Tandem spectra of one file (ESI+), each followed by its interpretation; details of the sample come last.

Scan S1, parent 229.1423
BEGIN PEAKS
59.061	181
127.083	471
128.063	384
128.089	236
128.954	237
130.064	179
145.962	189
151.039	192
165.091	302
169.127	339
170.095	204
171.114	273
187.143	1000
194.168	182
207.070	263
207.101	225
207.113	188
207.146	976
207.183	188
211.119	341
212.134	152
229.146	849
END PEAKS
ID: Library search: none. Formula: undetermined. Fragments with one fitting formula: 130.064 C9H8N+. Retention time: 0.1 min.

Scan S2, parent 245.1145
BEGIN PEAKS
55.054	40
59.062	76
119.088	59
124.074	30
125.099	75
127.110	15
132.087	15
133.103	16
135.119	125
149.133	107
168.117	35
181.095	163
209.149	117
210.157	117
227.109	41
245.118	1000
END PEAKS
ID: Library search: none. Formula: undetermined. Fragments with one fitting formula: 149.133 C11H17+, 55.054 C4H7+. Retention time: 0.5 min.

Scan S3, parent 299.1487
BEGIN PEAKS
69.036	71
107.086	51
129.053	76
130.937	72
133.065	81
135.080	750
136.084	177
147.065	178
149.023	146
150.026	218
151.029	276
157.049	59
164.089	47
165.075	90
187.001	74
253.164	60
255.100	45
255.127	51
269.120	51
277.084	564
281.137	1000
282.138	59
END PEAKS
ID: Tentative composition C15H23O6+. Retention time: 0.5 min.
Peak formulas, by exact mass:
m/z 107.086 C8H11+ (C7H12O6 lost)
m/z 133.065 C9H9O+ (C6H14O5 lost)
m/z 135.080 C9H11O+ (C6H12O5 lost)
m/z 147.065 C6H11O4+ (C9H12O2 lost)
m/z 149.023 C8H5O3+ (C7H18O3 lost)
m/z 157.049 C7H9O4+ (C8H14O2 lost)
m/z 165.075 C6H13O5+ (C9H10O lost)
m/z 281.137 C15H21O5+ (H2O lost)

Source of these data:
Run type: pooled QC
Study: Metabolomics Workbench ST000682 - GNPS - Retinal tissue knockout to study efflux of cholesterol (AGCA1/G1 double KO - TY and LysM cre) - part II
Tags: Metabolomics Workbench, ST000682, MS analysis
